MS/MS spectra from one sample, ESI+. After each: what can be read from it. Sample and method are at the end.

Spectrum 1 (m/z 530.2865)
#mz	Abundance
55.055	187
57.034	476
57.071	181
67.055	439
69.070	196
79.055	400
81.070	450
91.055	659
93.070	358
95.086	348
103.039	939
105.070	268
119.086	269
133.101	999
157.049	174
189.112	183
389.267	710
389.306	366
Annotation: Ion formula probably C26H45NO8P+. Likely class: Glycerophospholipids. This scan alone may not settle the call. (p = 0.89). RT 3.3 min.
Assigned peaks: 55.055 C4H7+; 57.034 C3H5O+; 57.071 C4H9+; 67.055 C5H7+; 69.070 C5H9+; 79.055 C6H7+; 81.070 C6H9+; 91.055 C7H7+; 93.070 C7H9+; 95.086 C7H11+; 103.039 C4H7O3+; 105.070 C8H9+; 119.086 C9H11+; 133.101 C10H13+; 157.049 C7H9O4+; 189.112 C9H17O4+; 389.306 C25H41O3+

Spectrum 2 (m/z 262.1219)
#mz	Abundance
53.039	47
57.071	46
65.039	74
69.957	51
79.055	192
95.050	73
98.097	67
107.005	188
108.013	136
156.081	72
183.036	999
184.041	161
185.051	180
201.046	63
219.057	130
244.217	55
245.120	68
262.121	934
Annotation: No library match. Formula: undetermined. Small ions: 156.081 C11H10N+, 98.097 C6H12N+, 95.050 C6H7O+, 79.055 C6H7+, 65.039 C5H5+. RT 2.6 min.

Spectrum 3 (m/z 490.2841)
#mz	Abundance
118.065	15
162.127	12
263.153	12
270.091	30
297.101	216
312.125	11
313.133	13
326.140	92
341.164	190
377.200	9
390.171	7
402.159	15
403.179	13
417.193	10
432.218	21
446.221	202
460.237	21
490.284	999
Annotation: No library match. Formula: undetermined. Small ions: 162.127 C11H16N+, 118.065 C8H8N+. RT 2.8 min.

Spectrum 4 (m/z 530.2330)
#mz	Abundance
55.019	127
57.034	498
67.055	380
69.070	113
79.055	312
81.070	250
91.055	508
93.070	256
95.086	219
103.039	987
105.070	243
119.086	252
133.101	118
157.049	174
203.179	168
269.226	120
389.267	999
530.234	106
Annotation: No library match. Formula candidates: C23H36N3O11+ (score 0.37, explains 100%). Small ions: 133.101 C10H13+, 119.086 C9H11+, 105.070 C8H9+, 103.039 C4H7O3+, 95.086 C7H11+, 93.070 C7H9+, 91.055 C7H7+, 81.070 C6H9+, 79.055 C6H7+, 69.070 C5H9+, 67.055 C5H7+, 57.034 C3H5O+, 55.019 C3H3O+. Possible markers: 91.055 (benzyl or tropylium). RT 2.9 min.

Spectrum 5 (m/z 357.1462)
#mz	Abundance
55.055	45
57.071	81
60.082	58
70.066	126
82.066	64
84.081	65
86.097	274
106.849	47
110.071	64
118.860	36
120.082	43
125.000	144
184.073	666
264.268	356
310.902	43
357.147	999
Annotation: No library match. Formula: undetermined. Small ions: 120.082 C8H10N+, 110.071 C5H8N3+, 86.097 C5H12N+, 84.081 C5H10N+, 82.066 C5H8N+, 70.066 C4H8N+, 60.082 C3H10N+, 57.071 C4H9+, 55.055 C4H7+. Possible markers: 70.066 (proline immonium). RT 5.7 min.

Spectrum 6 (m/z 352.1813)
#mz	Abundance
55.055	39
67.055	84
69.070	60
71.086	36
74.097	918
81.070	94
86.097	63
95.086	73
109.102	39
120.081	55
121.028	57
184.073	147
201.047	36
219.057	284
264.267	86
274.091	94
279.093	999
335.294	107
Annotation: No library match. Formula candidates: C21H23FN3O+ (score 0.09, explains 85%). Small ions: 120.081 C8H10N+, 95.086 C7H11+, 86.097 C5H12N+, 81.070 C6H9+, 74.097 C4H12N+, 69.070 C5H9+, 67.055 C5H7+. RT 3.2 min.

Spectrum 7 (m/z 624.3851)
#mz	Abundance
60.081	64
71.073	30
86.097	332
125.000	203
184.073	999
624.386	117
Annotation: A weak lead: PC 22:1;O2, C30H58NO10P, [M+H]+. (p = 0.94). RT 3.0 min.
Assigned peaks: 60.081 C3H10N+; 86.097 C5H12N+; 125.000 C2H6O4P+; 184.073 C5H15NO4P+; 624.386 C30H59NO10P+ precursor

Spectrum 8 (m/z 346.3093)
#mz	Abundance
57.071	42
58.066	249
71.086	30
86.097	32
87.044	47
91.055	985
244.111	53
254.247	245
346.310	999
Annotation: [M]+ of C23H40NO; a weak lead is CC(=O)CCCCCCCCCCCC[N+](C)(C)Cc1ccccc1 or something close to it. Likely class: Benzene and substituted derivatives. (p = 0.60). RT 2.7 min.
Ranked candidates for C23H40NO [M]+: CC(=O)CCCCCCCCCCCC[N+](C)(C)Cc1ccccc1 0.60; not listed 0.40
Assigned peaks: 57.071 C4H9+; 58.066 C3H8N+; 91.055 C7H7+; 254.247 C16H32NO+ (loss of C7H8); 346.310 C23H40NO+ precursor

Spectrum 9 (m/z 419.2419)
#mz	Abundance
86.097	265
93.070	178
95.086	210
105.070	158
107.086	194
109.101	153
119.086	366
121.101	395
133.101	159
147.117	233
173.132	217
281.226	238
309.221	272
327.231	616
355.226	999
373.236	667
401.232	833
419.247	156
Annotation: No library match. Formula: undetermined. Small ions: 173.132 C13H17+, 147.117 C11H15+, 133.101 C10H13+, 121.101 C9H13+, 119.086 C9H11+, 109.101 C8H13+, 107.086 C8H11+, 105.070 C8H9+, 95.086 C7H11+, 93.070 C7H9+, 86.097 C5H12N+. RT 2.8 min.

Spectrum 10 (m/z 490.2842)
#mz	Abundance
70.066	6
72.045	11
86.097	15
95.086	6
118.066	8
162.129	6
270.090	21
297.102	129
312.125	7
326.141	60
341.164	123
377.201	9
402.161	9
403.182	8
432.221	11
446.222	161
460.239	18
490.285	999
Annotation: C33H36N3O+; most likely C33H35N3O as [M+H]+. No structure assigned. (p = 0.81). RT 3.2 min.
Assigned peaks: 72.045 C3H6NO+; 86.097 C5H12N+; 118.066 C8H8N+; 297.102 C20H13N2O+; 341.164 C23H21N2O+; 377.201 C27H25N2+; 403.182 C28H23N2O+ (loss of C5H13N); 446.222 C30H28N3O+ (loss of C3H8); 460.239 C31H30N3O+ (loss of C2H6); 490.285 C33H36N3O+ precursor

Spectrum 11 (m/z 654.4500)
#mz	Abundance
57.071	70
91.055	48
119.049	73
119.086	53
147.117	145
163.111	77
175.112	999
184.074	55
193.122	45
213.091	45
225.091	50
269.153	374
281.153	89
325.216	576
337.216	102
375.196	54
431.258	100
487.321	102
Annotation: C43H60NO4+; most likely C43H56O4 as [M+NH4]+. No structure assigned. (p = 0.78). RT 3.6 min.
Ranked candidates for C43H56O4 [M+NH4]+: CC(C)(C)c1ccc(O)c(Cc2cc(C(C)(C)C)cc(Cc3cc(C(C)(C)C)cc(Cc4cc(C(C)(C)C)ccc4O)c3O)c2O)c1 0.28; CC(C)(C)c1cc(Cc2ccc(O)c(C(C)(C)C)c2)c(O)c(Cc2cc(C(C)(C)C)cc(Cc3ccc(O)c(C(C)(C)C)c3)c2O)c1 0.06; CC(C)(C)c1cc(C(c2ccc(O)c(C(C)(C)C)c2)C(C)(c2ccc(O)c(C(C)(C)C)c2)c2ccc(O)c(C(C)(C)C)c2)ccc1O 0.04; not listed 0.62
Assigned peaks: 57.071 C4H9+; 91.055 C7H7+; 119.049 C8H7O+; 119.086 C9H11+; 147.117 C11H15+; 163.111 C11H15O+; 175.112 C12H15O+; 193.122 C12H17O2+; 213.091 C14H13O2+; 225.091 C15H13O2+; 269.153 C18H21O2+; 281.153 C19H21O2+; 325.216 C22H29O2+; 337.216 C23H29O2+; 375.196 C25H27O3+; 431.258 C29H35O3+; 487.321 C33H43O3+

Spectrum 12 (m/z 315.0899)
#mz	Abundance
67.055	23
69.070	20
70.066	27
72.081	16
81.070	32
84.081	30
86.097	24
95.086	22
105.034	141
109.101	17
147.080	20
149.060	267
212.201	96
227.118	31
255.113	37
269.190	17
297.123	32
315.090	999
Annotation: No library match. Formula: undetermined. Small ions: 109.101 C8H13+, 95.086 C7H11+, 86.097 C5H12N+, 84.081 C5H10N+, 81.070 C6H9+, 72.081 C4H10N+, 70.066 C4H8N+, 69.070 C5H9+, 67.055 C5H7+. RT 2.7 min.

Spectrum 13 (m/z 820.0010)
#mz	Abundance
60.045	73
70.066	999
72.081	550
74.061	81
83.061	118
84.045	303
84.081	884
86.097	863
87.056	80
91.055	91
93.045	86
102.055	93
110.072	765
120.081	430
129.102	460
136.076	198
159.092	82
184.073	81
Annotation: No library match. Formula: undetermined. Small ions: 159.092 C10H11N2+, 120.081 C8H10N+, 110.072 C5H8N3+, 102.055 C4H8NO2+, 93.045 C5H5N2+, 91.055 C7H7+, 87.056 C3H7N2O+, 86.097 C5H12N+, 84.081 C5H10N+, 84.045 C4H6NO+, 83.061 C4H7N2+, 74.061 C3H8NO+, 72.081 C4H10N+, 70.066 C4H8N+, 60.045 C2H6NO+. Possible markers: 120.081 (phenylalanine immonium), 110.072 (histidine immonium), 84.081 (lysine or pipecolate immonium). RT 5.8 min.

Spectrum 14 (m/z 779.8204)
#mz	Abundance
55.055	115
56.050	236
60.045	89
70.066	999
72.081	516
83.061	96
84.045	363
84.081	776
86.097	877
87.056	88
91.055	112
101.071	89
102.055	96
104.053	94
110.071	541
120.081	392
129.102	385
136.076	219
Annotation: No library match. Formula: undetermined. Small ions: 120.081 C8H10N+, 110.071 C5H8N3+, 102.055 C4H8NO2+, 101.071 C4H9N2O+, 91.055 C7H7+, 87.056 C3H7N2O+, 86.097 C5H12N+, 84.081 C5H10N+, 84.045 C4H6NO+, 83.061 C4H7N2+, 72.081 C4H10N+, 70.066 C4H8N+, 60.045 C2H6NO+, 56.050 C3H6N+, 55.055 C4H7+. Possible markers: 120.081 (phenylalanine immonium), 110.071 (histidine immonium), 84.081 (lysine or pipecolate immonium). RT 2.6 min.

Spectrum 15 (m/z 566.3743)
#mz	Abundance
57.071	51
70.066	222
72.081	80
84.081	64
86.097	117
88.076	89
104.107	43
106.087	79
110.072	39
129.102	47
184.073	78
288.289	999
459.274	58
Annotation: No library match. Formula: undetermined. Small ions: 106.087 C4H12NO2+, 88.076 C4H10NO+, 86.097 C5H12N+, 84.081 C5H10N+, 72.081 C4H10N+, 70.066 C4H8N+, 57.071 C4H9+. Possible markers: 70.066 (proline immonium). RT 2.7 min.

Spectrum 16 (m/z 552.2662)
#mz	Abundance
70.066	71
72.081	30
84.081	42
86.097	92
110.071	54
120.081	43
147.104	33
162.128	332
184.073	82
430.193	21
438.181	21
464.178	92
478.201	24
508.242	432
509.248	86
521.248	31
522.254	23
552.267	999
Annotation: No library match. Formula: undetermined. Small ions: 162.128 C11H16N+, 120.081 C8H10N+, 110.071 C5H8N3+, 86.097 C5H12N+, 84.081 C5H10N+, 72.081 C4H10N+, 70.066 C4H8N+. Possible markers: 70.066 (proline immonium). RT 2.7 min.

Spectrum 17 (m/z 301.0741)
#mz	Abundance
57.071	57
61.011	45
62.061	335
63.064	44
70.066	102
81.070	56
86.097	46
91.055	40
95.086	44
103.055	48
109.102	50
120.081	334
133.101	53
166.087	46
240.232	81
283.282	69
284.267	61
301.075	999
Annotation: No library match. Formula candidates: C14H13N4O2S+ (score 0.24, explains 81%). Small ions: 133.101 C10H13+, 120.081 C8H10N+, 109.102 C8H13+, 103.055 C8H7+, 95.086 C7H11+, 91.055 C7H7+, 86.097 C5H12N+, 81.070 C6H9+, 70.066 C4H8N+, 62.061 C2H8NO+, 57.071 C4H9+. Possible markers: 120.081 (phenylalanine immonium), 70.066 (proline immonium). RT 3.3 min.

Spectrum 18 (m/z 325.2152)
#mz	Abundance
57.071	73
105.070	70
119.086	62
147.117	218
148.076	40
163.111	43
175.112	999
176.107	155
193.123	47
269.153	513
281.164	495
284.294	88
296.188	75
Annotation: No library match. Formula: undetermined. Precursor loses C4H8 to 269.153. Small ions: 147.117 C11H15+, 119.086 C9H11+, 105.070 C8H9+, 57.071 C4H9+. RT 3.3 min.

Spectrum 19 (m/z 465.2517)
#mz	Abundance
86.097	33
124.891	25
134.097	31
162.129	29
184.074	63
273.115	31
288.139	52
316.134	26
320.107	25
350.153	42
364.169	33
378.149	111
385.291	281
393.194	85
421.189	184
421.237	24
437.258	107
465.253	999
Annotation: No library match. Formula: undetermined. Precursor loses CO to 437.258. Small ions: 162.129 C11H16N+, 134.097 C9H12N+, 86.097 C5H12N+. RT 4.0 min.

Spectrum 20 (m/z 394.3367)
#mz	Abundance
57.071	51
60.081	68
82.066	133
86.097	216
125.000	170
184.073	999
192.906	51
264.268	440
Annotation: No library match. Formula: undetermined. Small ions: 86.097 C5H12N+, 82.066 C5H8N+, 60.081 C3H10N+, 57.071 C4H9+. RT 4.1 min.

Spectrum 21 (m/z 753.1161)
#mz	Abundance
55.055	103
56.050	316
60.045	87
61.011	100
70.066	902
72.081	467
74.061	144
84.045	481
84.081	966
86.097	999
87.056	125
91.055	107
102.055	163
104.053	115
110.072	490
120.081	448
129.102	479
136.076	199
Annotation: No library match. Formula: undetermined. Small ions: 120.081 C8H10N+, 110.072 C5H8N3+, 102.055 C4H8NO2+, 91.055 C7H7+, 87.056 C3H7N2O+, 86.097 C5H12N+, 84.081 C5H10N+, 84.045 C4H6NO+, 74.061 C3H8NO+, 72.081 C4H10N+, 70.066 C4H8N+, 60.045 C2H6NO+, 56.050 C3H6N+, 55.055 C4H7+. Possible markers: 120.081 (phenylalanine immonium), 110.072 (histidine immonium), 86.097 (leucine or isoleucine immonium). RT 2.6 min.

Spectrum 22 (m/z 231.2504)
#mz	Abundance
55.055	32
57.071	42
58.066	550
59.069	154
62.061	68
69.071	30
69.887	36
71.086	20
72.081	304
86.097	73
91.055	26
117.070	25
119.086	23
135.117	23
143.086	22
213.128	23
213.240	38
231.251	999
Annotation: C14H32NO+; most likely C14H31NO as [M+H]+. No structure assigned. The selected precursor is its M+1 isotope peak. (p = 0.85). RT 2.7 min.

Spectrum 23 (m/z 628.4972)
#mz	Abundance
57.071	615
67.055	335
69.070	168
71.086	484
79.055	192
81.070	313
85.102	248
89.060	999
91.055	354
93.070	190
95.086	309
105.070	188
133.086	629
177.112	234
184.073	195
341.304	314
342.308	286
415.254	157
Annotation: Ion formula probably C32H70NO10+. (p = 0.61). RT 3.2 min.
Ranked candidates for C32H66O10 [M+NH4]+: CCCCCCCCCCCCCCOCCOCCOCCOCCOCCOCCOCCOCCOCCO 0.44; not listed 0.56
Assigned peaks: 57.071 C4H9+; 67.055 C5H7+; 69.070 C5H9+; 71.086 C5H11+; 79.055 C6H7+; 81.070 C6H9+; 85.102 C6H13+; 89.060 C4H9O2+; 91.055 C7H7+; 93.070 C7H9+; 95.086 C7H11+; 105.070 C8H9+; 133.086 C6H13O3+; 177.112 C8H17O4+; 184.073 C9H12O4+•; 341.304 C21H41O3+; 415.254 C18H39O10+

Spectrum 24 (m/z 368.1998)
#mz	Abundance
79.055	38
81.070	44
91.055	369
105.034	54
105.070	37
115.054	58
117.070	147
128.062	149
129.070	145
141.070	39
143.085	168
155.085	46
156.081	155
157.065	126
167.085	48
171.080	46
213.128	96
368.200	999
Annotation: Ion formula probably C26H26NO+. (p = 0.50). RT 2.6 min.
Assigned peaks: 79.055 C6H7+; 81.070 C6H9+; 91.055 C7H7+; 105.034 C7H5O+; 105.070 C8H9+; 115.054 C9H7+; 117.070 C9H9+; 128.062 C10H8+•; 129.070 C10H9+; 141.070 C11H9+; 143.085 C11H11+; 155.085 C12H11+; 156.081 C11H10N+; 157.065 C11H9O+; 167.085 C13H11+; 171.080 C12H11O+; 213.128 C15H17O+; 368.200 C26H26NO+ precursor

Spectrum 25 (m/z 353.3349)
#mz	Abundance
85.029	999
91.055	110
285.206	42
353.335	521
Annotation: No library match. Formula: undetermined. Small ions: 91.055 C7H7+, 85.029 C4H5O2+. RT 2.7 min.

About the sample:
Organism: Golden Syrian hamster
Mass spectrometer: Q Exactive Plus
Treatment: antibiotics
Method: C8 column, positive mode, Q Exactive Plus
Health: uninfected
Material: spleen
Study: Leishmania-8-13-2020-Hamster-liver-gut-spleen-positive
